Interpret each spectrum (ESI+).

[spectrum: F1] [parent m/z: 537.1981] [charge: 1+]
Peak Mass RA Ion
1 148.040 4
2 174.055 97 C10H8NO2+
3 192.065 22 C10H10NO3+
4 197.107 33 C13H13N2+
5 213.102 23 C13H13N2O+
6 225.102 20 C14H13N2O+
7 234.076 100 C12H12NO4+
8 242.128 24 C14H16N3O+
9 287.102 3
10 475.194 5
ID: Likely formula C27H28N4O8 ([M+H]+, ion C27H29N4O8+). A better scan would help confirm this. It comes off at 378 s.

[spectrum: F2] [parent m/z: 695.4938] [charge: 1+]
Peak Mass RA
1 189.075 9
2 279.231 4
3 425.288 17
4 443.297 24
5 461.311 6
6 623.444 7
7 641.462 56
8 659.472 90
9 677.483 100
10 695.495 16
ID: Mass differences fit H2O to 677.483, 2 H2O to 659.472, 3 H2O to 641.462. Formula: undetermined. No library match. It comes off at 382 s.

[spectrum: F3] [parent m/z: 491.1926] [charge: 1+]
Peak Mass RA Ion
1 285.122 11 C16H17N2O3+
2 455.171 27 C26H23N4O4+ loss of 2 H2O
3 473.182 100 C26H25N4O5+ loss of H2O
ID: Ion formula probably C26H27N4O6+. It comes off at 382 s.

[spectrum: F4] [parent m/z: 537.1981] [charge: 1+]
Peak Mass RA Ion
1 43.018 6 C2H3O+
2 146.060 20 C9H8NO+
3 148.040 8 C8H6NO2+
4 156.081 7 C11H10N+
5 174.055 100 C10H8NO2+
6 185.107 12 C12H13N2+
7 192.066 9 C10H10NO3+
8 197.107 20 C13H13N2+
9 213.102 9 C13H13N2O+
ID: The ion is C27H29N4O8+. A better scan would help confirm this. It comes off at 378 s.

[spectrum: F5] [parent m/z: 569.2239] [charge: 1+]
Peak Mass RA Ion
1 174.054 11 C8H6N4O+•
2 213.103 9 C13H13N2O+
3 234.075 84 C12H12NO4+
4 268.108 23 C15H14N3O2+
5 300.134 100 C16H18N3O3+
6 501.171 14
7 533.200 50
8 534.199 8
9 551.212 19 C28H31N4O8+ loss of H2O
10 569.228 7 C28H33N4O9+ precursor
ID: Ion formula probably C28H33N4O9+. It comes off at 381 s.

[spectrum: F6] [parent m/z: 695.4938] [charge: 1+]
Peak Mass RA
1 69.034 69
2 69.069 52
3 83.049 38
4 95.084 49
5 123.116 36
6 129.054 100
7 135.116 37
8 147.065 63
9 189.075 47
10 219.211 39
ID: Fragments with one fitting formula: 147.065 C6H11O4+, 123.116 C9H15+, 83.049 C5H7O+, 69.034 C4H5O+. Formula: undetermined. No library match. It comes off at 383 s.

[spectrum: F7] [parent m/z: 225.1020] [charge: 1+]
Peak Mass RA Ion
1 57.032 15
2 115.054 26 C9H7+
3 140.048 8
4 167.066 10
5 168.066 27
6 169.076 72 C11H9N2+ loss of C3H4O
7 179.070 13
8 180.082 7
9 205.075 57
10 206.083 100 C14H10N2+•
ID: The ion is C14H13N2O+. A better scan would help confirm this. It comes off at 381 s.

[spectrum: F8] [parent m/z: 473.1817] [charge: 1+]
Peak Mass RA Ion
1 56.049 5 C3H6N+
2 213.103 27
3 241.061 11 C13H9N2O3+
4 257.093 6 C14H13N2O3+
5 257.128 37 C15H17N2O2+
6 285.123 82 C16H17N2O3+
7 423.143 4
8 427.178 39
9 455.170 100 C26H23N4O4+ loss of H2O
10 473.179 26 C26H25N4O5+ precursor
ID: Likely formula C26H24N4O5 ([M+H]+, ion C26H25N4O5+). It comes off at 380 s.
Candidates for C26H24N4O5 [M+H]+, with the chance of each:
  Scedapin B, CC1NC2N(C1=O)c1ccccc1C21CC2n3c(nc4ccccc4c3=O)C(=O)C(C)(C)C2(O)O1 0.06
  Deoxynortryptoquivalone, CC(C)C(=O)c1nc2ccccc2c(=O)n1C1CC2(OC1=O)c1ccccc1N1C(=O)C(C)NC12 0.05
  something else 0.89

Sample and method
Sample origin: Penicillium atrosanguineum
Mass spectrometer: 6545 Q-TOF LC/MS
Preparation in this study: Fungal culture extracts analysed by LC-MS on an Agilent 6545 Q-TOF.
Dataset: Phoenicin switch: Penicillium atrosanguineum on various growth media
